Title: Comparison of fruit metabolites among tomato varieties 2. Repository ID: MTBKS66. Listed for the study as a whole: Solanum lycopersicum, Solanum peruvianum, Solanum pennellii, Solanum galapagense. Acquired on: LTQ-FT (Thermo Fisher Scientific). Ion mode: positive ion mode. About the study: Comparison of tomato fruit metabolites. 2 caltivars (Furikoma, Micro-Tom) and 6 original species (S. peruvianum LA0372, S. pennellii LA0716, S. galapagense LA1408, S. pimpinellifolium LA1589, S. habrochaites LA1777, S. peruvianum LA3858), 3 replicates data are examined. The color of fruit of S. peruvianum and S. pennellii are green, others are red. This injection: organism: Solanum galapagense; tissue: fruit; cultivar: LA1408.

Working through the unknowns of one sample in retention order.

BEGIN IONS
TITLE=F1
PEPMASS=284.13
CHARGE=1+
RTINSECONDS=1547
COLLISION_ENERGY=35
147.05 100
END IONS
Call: Likely siloxane background ion. A better scan would help confirm this. Confidence 0.93.

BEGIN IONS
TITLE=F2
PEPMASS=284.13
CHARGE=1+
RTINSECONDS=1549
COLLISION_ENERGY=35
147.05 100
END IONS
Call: Likely siloxane background ion. A better scan would help confirm this. Confidence 0.93.

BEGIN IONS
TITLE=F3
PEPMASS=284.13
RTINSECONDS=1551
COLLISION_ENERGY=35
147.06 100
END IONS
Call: Likely siloxane background ion. A better scan would help confirm this. Confidence 0.93.

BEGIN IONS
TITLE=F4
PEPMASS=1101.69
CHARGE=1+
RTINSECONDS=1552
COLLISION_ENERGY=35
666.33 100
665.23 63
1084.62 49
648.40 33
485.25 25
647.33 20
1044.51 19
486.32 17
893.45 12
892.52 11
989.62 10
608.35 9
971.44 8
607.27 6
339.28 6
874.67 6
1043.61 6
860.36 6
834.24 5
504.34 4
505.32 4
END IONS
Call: [M+H]+ of C60H92N8O11; a weak lead is Aureobasidin A, CCC(C)C1NC(=O)C2CCCN2C(=O)C(Cc2ccccc2)N(C)C(=O)C(Cc2ccccc2)NC(=O)C(C(C)C)N(C)C(=O)C(C(C)CC)OC(=O)C(C(C)(C)O)N(C)C(=O)C(CC(C)C)NC(=O)C(C(C)C)N(C)C1=O or something close to it. Confidence 0.57.
Candidates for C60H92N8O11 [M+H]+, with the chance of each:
  Aureobasidin A, CCC(C)C1NC(=O)C2CCCN2C(=O)C(Cc2ccccc2)N(C)C(=O)C(Cc2ccccc2)NC(=O)C(C(C)C)N(C)C(=O)C(C(C)CC)OC(=O)C(C(C)(C)O)N(C)C(=O)C(CC(C)C)NC(=O)C(C(C)C)N(C)C1=O, p=57%
  other, p=43%

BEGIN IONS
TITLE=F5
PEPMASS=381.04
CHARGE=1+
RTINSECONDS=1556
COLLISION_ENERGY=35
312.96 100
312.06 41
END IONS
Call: Likely inorganic or metal-containing ion. A better scan would help confirm this. Confidence 0.78.

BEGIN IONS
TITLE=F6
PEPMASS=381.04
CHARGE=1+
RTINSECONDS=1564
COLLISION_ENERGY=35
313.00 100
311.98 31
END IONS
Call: Likely inorganic or metal-containing ion. A better scan would help confirm this. Confidence 0.78.

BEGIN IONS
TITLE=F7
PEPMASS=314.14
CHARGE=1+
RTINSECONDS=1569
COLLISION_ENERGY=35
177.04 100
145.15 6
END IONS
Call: Ion formula probably C18H20NO4+. A better scan would help confirm this.

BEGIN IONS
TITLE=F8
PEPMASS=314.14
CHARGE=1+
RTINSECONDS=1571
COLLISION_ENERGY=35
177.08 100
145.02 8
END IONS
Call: Ion formula probably C18H20NO4+. A better scan would help confirm this.

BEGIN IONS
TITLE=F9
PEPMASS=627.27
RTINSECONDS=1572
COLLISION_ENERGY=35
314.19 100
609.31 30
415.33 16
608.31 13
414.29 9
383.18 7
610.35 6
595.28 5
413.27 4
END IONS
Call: [2M+H]+ of C18H19NO4; a weak lead is feruloyltyramine, COc1cc(C=CC(=O)NCCc2ccc(O)cc2)ccc1O or something close to it. Another ion of the same compound would help confirm this. Confidence 0.53.

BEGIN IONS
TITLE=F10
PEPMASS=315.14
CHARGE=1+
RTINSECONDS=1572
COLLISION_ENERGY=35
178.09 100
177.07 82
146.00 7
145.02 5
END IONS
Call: Ion formula probably C18H20NO4+. The selected precursor is its M+1 isotope peak.

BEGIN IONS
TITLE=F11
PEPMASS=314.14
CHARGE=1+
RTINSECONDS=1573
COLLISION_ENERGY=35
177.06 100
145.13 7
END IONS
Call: Ion formula probably C18H20NO4+. A better scan would help confirm this. Confidence 0.79.

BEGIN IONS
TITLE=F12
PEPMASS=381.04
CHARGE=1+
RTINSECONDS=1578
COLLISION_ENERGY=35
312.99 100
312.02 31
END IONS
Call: Likely inorganic or metal-containing ion. A better scan would help confirm this. Confidence 0.78.

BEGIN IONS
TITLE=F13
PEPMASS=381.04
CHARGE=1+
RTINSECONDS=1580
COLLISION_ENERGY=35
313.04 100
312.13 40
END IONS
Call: Likely inorganic or metal-containing ion. A better scan would help confirm this. Confidence 0.78.

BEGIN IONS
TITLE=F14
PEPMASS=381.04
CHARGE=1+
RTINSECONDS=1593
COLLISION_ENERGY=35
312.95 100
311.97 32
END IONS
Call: Likely inorganic or metal-containing ion. A better scan would help confirm this. Confidence 0.78.

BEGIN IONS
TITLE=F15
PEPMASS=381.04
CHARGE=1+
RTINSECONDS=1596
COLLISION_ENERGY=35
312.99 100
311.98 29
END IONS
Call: Likely inorganic or metal-containing ion. A better scan would help confirm this. Confidence 0.78.

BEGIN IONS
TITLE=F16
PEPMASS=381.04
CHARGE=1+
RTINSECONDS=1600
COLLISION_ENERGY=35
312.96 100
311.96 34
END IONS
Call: Likely inorganic or metal-containing ion. A better scan would help confirm this. Confidence 0.78.

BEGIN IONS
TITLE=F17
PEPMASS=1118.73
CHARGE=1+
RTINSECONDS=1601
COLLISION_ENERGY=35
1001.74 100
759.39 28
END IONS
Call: [M+NH4]+ of C60H92N8O11; a weak lead is Aureobasidin A, CCC(C)C1NC(=O)C2CCCN2C(=O)C(Cc2ccccc2)N(C)C(=O)C(Cc2ccccc2)NC(=O)C(C(C)C)N(C)C(=O)C(C(C)CC)OC(=O)C(C(C)(C)O)N(C)C(=O)C(CC(C)C)NC(=O)C(C(C)C)N(C)C1=O or something close to it. Another ion of the same compound would help confirm this. Confidence 0.51.

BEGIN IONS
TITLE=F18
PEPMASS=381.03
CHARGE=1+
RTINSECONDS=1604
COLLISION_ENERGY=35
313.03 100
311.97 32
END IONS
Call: Likely inorganic or metal-containing ion. A better scan would help confirm this. Confidence 0.78.

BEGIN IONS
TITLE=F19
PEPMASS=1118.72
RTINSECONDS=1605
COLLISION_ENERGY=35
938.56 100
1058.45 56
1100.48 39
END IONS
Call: Ion formula probably C60H96N9O11+. Another ion of the same compound would help confirm this. Confidence 0.81.

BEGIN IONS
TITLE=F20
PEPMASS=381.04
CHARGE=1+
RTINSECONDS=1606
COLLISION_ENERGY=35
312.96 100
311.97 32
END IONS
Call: Likely inorganic or metal-containing ion. A better scan would help confirm this. Confidence 0.78.

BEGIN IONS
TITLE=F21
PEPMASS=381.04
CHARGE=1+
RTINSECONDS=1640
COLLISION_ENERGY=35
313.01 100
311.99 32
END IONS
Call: Likely inorganic or metal-containing ion. A better scan would help confirm this. Confidence 0.78.

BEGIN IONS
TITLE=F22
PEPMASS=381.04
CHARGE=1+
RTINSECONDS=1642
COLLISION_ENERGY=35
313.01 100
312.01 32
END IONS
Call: Likely inorganic or metal-containing ion. A better scan would help confirm this. Confidence 0.78.
